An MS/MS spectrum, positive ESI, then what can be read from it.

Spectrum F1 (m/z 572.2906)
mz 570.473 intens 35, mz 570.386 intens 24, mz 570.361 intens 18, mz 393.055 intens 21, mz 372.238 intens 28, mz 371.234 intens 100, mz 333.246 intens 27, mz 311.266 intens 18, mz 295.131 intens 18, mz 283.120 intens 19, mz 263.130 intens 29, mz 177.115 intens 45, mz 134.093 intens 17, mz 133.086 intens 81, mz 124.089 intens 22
Tentative formulas, best first: C31H42NO9+ 0.13. tR 21.9 min.

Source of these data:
Sample origin: Desmonostoc sp.
Mass spectrometer: impact
Strain: Cc2 (strain 142)
Fraction: BA7
Title: Fractionation of strain 142 and 5
